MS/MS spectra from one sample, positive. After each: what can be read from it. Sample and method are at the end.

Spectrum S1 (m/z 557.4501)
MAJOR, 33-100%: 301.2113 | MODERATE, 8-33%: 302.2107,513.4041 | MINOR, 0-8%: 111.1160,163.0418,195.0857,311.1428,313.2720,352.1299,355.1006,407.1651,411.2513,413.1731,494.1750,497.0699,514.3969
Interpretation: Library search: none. Tentative formulas, best first: C31H61N2O6+ (58% of fragment height). By mass alone: 111.1160 C8H15+. Retention time: 10.1 min.

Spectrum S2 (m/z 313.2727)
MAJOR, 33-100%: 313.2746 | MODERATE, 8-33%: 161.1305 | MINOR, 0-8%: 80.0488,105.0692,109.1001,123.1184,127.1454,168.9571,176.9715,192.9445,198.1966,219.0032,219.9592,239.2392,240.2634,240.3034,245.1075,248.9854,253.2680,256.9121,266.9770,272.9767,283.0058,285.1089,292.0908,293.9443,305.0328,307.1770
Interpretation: Ion formula probably C19H37O3+. This scan alone may not settle the call. Retention time: 8.4 min.

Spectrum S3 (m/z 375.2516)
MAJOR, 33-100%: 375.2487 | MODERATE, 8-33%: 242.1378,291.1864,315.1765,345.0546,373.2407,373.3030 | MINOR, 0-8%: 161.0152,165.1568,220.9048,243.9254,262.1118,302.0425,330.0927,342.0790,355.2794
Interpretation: Ion formula probably C21H36NaO4+. This ion alone may not settle the call. Retention time: 8.3 min.

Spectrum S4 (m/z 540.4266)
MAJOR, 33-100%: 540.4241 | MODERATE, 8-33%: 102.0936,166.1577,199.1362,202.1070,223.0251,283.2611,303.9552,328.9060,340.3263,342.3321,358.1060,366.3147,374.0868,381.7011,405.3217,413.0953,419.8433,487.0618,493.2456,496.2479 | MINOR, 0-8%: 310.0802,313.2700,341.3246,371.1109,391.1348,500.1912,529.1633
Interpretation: Ion formula probably C31H58NO6+. Retention time: 8.7 min.

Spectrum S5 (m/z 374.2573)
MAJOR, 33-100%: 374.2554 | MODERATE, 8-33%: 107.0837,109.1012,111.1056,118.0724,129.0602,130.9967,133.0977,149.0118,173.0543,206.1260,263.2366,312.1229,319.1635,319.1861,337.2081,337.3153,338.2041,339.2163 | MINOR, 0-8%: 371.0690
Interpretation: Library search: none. No formula scored well. By mass alone: 173.0543 C6H9N2O4+, 109.1012 C8H13+. Retention time: 8.9 min.

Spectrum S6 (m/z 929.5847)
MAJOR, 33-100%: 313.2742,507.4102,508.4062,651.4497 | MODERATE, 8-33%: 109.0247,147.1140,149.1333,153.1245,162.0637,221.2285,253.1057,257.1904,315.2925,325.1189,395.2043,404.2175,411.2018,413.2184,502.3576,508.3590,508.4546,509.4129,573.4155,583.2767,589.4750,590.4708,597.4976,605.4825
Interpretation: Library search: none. No formula scored well. Neutral losses: C12H20O10 to 605.4825. By mass alone: 149.1333 C11H17+. Retention time: 9.9 min.

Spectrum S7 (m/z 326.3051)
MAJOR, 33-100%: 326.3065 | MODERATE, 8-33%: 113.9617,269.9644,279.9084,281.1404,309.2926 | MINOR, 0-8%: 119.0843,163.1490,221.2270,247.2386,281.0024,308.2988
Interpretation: Ion formula probably C20H40NO2+. Retention time: 9.0 min.

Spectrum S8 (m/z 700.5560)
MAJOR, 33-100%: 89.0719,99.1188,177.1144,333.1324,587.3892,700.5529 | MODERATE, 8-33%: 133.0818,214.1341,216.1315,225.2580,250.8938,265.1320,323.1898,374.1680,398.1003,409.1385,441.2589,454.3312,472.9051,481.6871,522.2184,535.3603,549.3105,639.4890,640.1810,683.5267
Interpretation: Ion formula probably C36H78NO11+. Retention time: 10.5 min.

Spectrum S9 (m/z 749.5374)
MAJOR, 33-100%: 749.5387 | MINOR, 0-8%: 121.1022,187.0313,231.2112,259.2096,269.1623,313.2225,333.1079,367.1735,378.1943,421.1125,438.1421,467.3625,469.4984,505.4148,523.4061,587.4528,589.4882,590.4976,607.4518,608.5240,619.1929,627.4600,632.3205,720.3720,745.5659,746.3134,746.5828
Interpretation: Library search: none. No formula scored well. By mass alone: 121.1022 C9H13+. Retention time: 10.5 min.

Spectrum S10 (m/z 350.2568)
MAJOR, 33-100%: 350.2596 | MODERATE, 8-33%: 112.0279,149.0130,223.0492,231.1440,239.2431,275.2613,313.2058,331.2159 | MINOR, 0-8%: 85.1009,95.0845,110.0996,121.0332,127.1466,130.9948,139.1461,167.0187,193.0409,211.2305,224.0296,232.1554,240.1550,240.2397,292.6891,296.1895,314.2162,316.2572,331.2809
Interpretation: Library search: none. No formula scored well. By mass alone: 127.1466 C9H19+, 85.1009 C6H13+. Retention time: 9.4 min.

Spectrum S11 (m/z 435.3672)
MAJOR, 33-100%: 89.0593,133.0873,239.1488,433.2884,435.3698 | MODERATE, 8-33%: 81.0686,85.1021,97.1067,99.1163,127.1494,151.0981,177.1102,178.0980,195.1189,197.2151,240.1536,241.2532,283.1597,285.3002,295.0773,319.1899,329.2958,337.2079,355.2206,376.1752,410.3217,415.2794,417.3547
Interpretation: Likely formula C24H50O6 ([M+H]+, ion C24H51O6+). Retention time: 9.6 min.

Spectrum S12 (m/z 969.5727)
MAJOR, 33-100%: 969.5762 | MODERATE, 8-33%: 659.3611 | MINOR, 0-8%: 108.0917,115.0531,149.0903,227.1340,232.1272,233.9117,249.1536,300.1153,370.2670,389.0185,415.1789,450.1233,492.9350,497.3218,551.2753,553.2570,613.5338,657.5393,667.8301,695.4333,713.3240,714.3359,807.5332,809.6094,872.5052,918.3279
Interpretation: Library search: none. No formula scored well. By mass alone: 149.0903 C5H13N2O3+. Retention time: 9.9 min.

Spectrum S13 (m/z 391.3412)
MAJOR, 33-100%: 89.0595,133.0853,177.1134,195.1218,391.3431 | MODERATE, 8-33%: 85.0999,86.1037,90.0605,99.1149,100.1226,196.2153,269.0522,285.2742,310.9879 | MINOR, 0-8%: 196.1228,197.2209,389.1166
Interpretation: Ion formula probably C22H47O5+. The call may need more than this one scan. Estimated probability 0.63. Retention time: 9.7 min.
Possible structures for C22H46O5 [M+H]+ (probability): 2-[2-[2-(2-tetradecoxyethoxy)ethoxy]ethoxy]ethanol, CCCCCCCCCCCCCCOCCOCCOCCOCCO: 0.28; other: 0.72
Peak assignments: 391.3431 = C22H47O5+ precursor; 195.1218 = C8H19O5+ (C14H28 lost); 85.0999 = C6H13+

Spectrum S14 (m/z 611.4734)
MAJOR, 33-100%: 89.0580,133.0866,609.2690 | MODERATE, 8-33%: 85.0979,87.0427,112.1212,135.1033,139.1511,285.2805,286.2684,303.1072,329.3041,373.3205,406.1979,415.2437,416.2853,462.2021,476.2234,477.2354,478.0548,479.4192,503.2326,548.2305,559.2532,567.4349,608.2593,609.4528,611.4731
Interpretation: Likely formula C32H66O10 ([M+H]+, ion C32H67O10+). Some main peaks are unassigned, so the spectrum may be mixed. Retention time: 9.5 min.

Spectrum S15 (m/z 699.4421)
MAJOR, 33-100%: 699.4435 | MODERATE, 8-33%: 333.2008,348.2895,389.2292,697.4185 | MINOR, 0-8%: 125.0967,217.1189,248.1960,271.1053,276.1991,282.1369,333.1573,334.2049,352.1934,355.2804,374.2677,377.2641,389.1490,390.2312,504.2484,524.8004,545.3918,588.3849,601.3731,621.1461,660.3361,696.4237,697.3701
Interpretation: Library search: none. No formula scored well. By mass alone: 125.0967 C8H13O+. Retention time: 8.9 min.

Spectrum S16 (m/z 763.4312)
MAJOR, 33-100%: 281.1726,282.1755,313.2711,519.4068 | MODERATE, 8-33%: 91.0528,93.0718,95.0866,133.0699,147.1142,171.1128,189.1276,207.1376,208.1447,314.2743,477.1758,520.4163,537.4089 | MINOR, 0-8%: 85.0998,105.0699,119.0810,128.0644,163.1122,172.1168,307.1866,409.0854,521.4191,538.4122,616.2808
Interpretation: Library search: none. No formula scored well. By mass alone: 163.1122 C11H15O+, 105.0699 C8H9+, 95.0866 C7H11+, 85.0998 C6H13+. Retention time: 9.9 min.

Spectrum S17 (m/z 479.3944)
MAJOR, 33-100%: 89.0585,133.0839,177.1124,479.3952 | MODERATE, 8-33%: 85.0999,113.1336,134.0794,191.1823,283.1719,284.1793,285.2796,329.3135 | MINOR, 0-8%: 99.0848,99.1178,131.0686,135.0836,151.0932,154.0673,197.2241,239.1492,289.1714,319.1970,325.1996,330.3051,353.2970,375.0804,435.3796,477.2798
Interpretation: Composition C26H55O7+; not identified further. This ion alone may not settle the call. Retention time: 9.6 min.

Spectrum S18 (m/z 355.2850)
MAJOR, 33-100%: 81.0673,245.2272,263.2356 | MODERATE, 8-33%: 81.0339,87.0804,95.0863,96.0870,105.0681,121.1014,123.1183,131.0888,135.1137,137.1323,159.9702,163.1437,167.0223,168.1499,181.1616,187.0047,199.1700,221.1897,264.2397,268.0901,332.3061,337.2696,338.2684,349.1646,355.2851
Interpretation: Likely the lipid MG 18:2 (C21H38O4, [M+H]+). Retention time: 8.8 min.

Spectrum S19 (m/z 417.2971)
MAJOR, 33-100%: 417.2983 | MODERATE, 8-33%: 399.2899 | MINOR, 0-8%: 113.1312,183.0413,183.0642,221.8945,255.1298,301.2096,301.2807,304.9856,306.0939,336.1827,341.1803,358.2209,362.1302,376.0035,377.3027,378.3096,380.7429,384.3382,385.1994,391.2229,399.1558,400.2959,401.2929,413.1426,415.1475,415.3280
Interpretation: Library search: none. Tentative formulas, best first: C26H41O4+ (22% of fragment height). Neutral losses: C3H9N to 358.2209. By mass alone: 113.1312 C8H17+. Retention time: 10.3 min.

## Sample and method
Organism listed for the study: Citrus sinensis
Instrument: maXis 4G
Sample metadata: extract: ethanol; material: leaf
Dataset: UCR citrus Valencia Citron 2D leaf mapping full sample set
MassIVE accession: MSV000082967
